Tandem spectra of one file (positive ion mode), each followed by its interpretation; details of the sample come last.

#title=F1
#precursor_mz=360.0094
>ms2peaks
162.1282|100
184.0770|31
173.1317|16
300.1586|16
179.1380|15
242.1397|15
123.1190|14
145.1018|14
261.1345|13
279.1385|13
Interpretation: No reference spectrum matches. No confident formula. By mass alone: 145.1018 C11H13+. Retention 4.8 min.

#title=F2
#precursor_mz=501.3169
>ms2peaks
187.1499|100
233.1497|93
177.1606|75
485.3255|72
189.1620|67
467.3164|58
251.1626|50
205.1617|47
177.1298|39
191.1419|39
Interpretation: Best ion formula, uncertain: C30H45O6+. A better scan would help confirm this. Retention 4.9 min.

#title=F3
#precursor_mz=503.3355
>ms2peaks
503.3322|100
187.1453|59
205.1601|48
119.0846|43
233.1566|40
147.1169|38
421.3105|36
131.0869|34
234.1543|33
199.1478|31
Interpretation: Ion formula C30H47O6+; adduct and structure open. Retention 4.9 min.

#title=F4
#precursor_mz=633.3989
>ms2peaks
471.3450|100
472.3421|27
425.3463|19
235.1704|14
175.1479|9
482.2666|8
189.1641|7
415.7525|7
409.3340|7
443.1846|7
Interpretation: Best ion formula, uncertain: C36H57O9+. (p = 0.60). Retention 5.0 min.
Structure candidates for C36H56O9 [M+H]+, most likely first: CC1(C(=O)OC2OC(CO)C(O)C(O)C2O)CCC2(C)CCC3(C)C(=CC(=O)C4C5(C)CCC(O)C(C)(C)C5CCC43C)C2C1 20%; not listed 80%
Assigned peaks: 471.3450 = C30H47O4+ loss of C6H10O5; 235.1704 = C15H23O2+; 189.1641 = C14H21+; 175.1479 = C13H19+

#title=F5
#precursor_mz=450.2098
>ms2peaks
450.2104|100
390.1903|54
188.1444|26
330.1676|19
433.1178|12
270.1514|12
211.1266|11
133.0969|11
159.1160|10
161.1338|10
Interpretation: Best ion formula, uncertain: C23H32NO8+. A better scan would help confirm this. Retention 5.0 min.

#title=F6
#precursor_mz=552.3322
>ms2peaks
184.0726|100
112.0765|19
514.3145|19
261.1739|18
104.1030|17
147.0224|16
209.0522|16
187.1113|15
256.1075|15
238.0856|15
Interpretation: Best ion formula, uncertain: C26H51NO9P+. A better scan would help confirm this. (p = 0.86). Retention 5.1 min.
Assigned peaks: 514.3145 = C23H49NO9P+ loss of C3H2; 256.1075 = C12H19NO3P+; 238.0856 = C15H12NO2+; 187.1113 = C13H15O+; 184.0726 = C5H15NO4P+; 112.0765 = C6H10NO+

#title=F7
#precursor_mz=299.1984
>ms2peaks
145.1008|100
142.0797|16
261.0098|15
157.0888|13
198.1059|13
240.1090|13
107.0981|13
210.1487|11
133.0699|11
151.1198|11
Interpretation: Ion formula C20H27O2+; adduct and structure open. A better scan would help confirm this. Retention 5.1 min.

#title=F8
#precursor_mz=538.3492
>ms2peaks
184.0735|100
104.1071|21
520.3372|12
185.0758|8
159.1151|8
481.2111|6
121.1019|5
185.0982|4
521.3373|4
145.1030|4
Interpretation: A weak lead: LPC 18:1;O, C26H52NO8P, [M+H]+. (p = 0.58). Retention 5.2 min.
Assigned peaks: 520.3372 = C26H51NO7P+ loss of H2O; 184.0735 = C5H15NO4P+; 159.1151 = C12H15+; 121.1019 = C9H13+; 104.1071 = C5H14NO+

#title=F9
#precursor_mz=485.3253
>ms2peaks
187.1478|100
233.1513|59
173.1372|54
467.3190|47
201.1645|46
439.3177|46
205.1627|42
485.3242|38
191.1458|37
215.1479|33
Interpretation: Ion formula C30H45O5+; adduct and structure open. Retention 5.3 min.

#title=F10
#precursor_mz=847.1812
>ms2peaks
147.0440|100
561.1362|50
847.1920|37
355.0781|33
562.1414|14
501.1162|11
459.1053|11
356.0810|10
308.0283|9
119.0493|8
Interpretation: [M+Na]+ of C43H36O17; a weak lead is CC(=O)OC1C(COC(=O)C=Cc2ccc(O)cc2)OC(Oc2c(-c3ccc(O)cc3)oc3cc(O)cc(O)c3c2=O)C(OC(=O)C=Cc2ccc(O)cc2)C1OC(C)=O or something close to it. Likely class: Flavonoids. (p = 0.52). Retention 5.3 min.
Structure candidates for C43H36O17 [M+Na]+, most likely first: CC(=O)OC1C(COC(=O)C=Cc2ccc(O)cc2)OC(Oc2c(-c3ccc(O)cc3)oc3cc(O)cc(O)c3c2=O)C(OC(=O)C=Cc2ccc(O)cc2)C1OC(C)=O 31%; CC(=O)OC1C(Oc2c(-c3ccc(O)cc3)oc3cc(O)cc(O)c3c2=O)OC(COC(=O)C=Cc2ccc(O)cc2)C(OC(=O)C=Cc2ccc(O)cc2)C1OC(C)=O 25%; CC(=O)OCC1OC(Oc2c(-c3ccc(O)cc3)oc3cc(O)cc(O)c3c2=O)C(OC(=O)C=Cc2ccc(O)cc2)C(OC(C)=O)C1OC(=O)C=Cc1ccc(O)cc1 10%; not listed 34%
Assigned peaks: 847.1920 = precursor; 147.0440 = C9H7O2+; 119.0493 = C8H7O+

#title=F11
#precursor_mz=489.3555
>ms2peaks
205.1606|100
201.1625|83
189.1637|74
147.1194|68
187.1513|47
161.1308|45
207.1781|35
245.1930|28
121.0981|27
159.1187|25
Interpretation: Ion formula C30H49O5+; adduct and structure open. Much of the strong signal is not assigned to this ion. Retention 5.4 min.

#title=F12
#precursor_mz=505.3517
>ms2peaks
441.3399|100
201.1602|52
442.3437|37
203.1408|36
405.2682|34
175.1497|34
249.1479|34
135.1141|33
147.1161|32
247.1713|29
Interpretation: Ion formula C30H49O6+; adduct and structure open. Much of the strong signal is not assigned to this ion. Retention 5.5 min.

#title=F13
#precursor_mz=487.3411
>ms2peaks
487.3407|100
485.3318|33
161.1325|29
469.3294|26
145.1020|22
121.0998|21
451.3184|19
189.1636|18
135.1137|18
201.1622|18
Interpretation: Ion formula C30H47O5+; adduct and structure open. (p = 0.99). Retention 5.5 min.
Assigned peaks: 487.3407 = precursor; 469.3294 = C30H45O4+ loss of H2O; 451.3184 = C30H43O3+ loss of 2 H2O; 201.1622 = C15H21+; 189.1636 = C14H21+; 161.1325 = C12H17+; 145.1020 = C11H13+; 121.0998 = C9H13+

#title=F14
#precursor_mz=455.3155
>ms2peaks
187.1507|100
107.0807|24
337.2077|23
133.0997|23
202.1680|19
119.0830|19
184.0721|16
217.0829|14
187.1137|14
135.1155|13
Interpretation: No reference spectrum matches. No confident formula. By mass alone: 107.0807 C3H11N2O2+. Retention 5.5 min.

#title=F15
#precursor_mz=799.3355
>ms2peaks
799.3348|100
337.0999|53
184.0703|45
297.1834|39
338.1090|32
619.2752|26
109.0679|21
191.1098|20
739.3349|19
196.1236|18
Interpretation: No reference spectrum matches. No confident formula. Mass differences fit C6H12O6 to 619.2752. Retention 5.6 min.

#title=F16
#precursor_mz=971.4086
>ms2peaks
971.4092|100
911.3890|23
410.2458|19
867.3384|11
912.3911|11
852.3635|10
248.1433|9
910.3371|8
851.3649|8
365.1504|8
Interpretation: Best ion formula, uncertain: C44H68NaO22+. (p = 0.51). Retention 5.8 min.

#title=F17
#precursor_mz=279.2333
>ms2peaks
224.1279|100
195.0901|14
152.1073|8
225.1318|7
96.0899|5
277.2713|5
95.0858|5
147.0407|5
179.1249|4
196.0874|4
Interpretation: Best ion formula, uncertain: C18H31O2+. Much of the strong signal is not assigned to this ion. Retention 6.0 min.

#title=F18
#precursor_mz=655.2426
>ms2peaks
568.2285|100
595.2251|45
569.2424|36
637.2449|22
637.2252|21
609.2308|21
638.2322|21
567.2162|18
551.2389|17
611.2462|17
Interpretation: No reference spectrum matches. No confident formula. Mass differences fit C2H4O2 to 595.2251, C3H2O3 to 569.2424. Retention 6.0 min.

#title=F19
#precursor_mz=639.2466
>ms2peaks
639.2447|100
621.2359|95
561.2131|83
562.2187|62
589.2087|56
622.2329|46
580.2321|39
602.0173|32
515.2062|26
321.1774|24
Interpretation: Best ion formula, uncertain: C35H35N4O8+. (p = 0.58). Retention 6.1 min.
Structure candidates for C35H34N4O8 [M+H]+, most likely first: C=Cc1c(C)c2cc3nc(c4c5[nH]c(cc6nc(cc1[nH]2)C(C)(O)C6(O)CC)c(C)c5C(=O)C4(O)C(=O)OC)C(C=CC(=O)O)=C3C (in silico) 5%; CCC1=C(C)c2cc3[nH]c(cc4nc(c5c6[nH]c(cc1n2)c(C)c6C(=O)C5(O)C(=O)OC)C(C=CC(=O)O)=C4C)c(C)c3C(O)CO (in silico) 5%; not listed 90%
Assigned peaks: 639.2447 = precursor; 621.2359 = C35H33N4O7+ loss of H2O; 589.2087 = C34H29N4O6+ loss of CH6O2; 561.2131 = C33H29N4O5+ loss of C2H6O3

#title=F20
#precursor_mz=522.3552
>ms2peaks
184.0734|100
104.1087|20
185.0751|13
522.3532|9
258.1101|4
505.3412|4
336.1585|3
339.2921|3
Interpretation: Ion formula C26H53NO7P+; adduct and structure open. Likely class: Glycerophospholipids. A better scan would help confirm this. (p = 0.97). Retention 6.2 min.
Assigned peaks: 522.3532 = precursor; 184.0734 = C5H15NO4P+

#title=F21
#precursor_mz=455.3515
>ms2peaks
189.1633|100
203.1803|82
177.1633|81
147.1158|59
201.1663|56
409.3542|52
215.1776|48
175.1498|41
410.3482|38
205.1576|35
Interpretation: Ion C30H47O3+, likely [M+H]+ of C30H46O3; structure open. Retention 6.2 min.

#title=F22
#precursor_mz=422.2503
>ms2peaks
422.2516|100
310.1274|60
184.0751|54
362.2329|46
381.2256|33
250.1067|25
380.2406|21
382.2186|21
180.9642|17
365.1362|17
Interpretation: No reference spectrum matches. No confident formula. Mass differences fit C2H2O to 380.2406. Retention 6.3 min.

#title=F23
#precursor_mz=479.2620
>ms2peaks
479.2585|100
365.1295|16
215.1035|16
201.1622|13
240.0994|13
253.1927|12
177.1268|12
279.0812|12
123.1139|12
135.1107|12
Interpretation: Best ion formula, uncertain: C24H40NaO8+. Another ion of the same compound would help confirm this. Retention 6.3 min.

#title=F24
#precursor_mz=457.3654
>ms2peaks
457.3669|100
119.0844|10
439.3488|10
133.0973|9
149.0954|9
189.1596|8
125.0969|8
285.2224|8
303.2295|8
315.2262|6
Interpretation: Ion formula C30H49O3+; adduct and structure open. Retention 6.4 min.

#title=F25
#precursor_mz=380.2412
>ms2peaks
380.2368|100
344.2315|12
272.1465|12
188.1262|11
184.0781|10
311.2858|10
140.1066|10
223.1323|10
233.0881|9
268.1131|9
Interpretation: Best ion formula, uncertain: C19H35NNaO5+. Another ion of the same compound would help confirm this. Retention 6.5 min.

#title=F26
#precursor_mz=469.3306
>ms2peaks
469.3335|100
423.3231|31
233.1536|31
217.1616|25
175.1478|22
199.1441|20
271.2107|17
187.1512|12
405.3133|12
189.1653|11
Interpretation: Ion formula C30H45O4+; adduct and structure open. Retention 6.5 min.

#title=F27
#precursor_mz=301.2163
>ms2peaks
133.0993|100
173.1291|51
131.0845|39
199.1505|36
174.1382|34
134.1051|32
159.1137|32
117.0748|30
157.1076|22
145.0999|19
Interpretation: Ion formula C20H29O2+; adduct and structure open. Much of the strong signal is not assigned to this ion. Retention 6.7 min.

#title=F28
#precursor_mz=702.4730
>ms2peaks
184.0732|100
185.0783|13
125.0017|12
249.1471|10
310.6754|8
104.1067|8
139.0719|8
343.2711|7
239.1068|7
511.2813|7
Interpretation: Best ion formula, uncertain: C37H69NO9P+. Retention 6.7 min.
Assigned peaks: 249.1471 = C15H21O3+; 239.1068 = C16H15O2+; 184.0732 = C5H15NO4P+; 104.1067 = C5H14NO+

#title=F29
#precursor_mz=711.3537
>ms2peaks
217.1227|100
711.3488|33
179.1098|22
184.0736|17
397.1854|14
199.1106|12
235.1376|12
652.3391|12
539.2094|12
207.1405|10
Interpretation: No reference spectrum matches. Tentative formulas, best first: C38H56NaO9S+ (92% of fragment height). Retention 6.7 min.

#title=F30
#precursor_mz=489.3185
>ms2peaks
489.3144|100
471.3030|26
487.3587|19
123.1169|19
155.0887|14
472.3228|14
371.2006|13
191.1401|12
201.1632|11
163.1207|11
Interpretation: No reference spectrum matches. No confident formula. By mass alone: 123.1169 C9H15+. Retention 6.8 min.

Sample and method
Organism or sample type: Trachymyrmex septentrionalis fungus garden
Instrument: maXis
Preparation in this study: Fungus garden extracted with DCM:MeOH 2:1; UPLC on Kinetex 1.7 um C18 column (50x2.1 mm) with maXis Q-TOF (Bruker) ESI MS/MS.
Extract: DCM:MeOH 2:1
Method: C18 UHPLC, maXis Q-TOF ESI
Material: fungus garden
Dataset: 20180213 NSF FGA metadata MassIVE
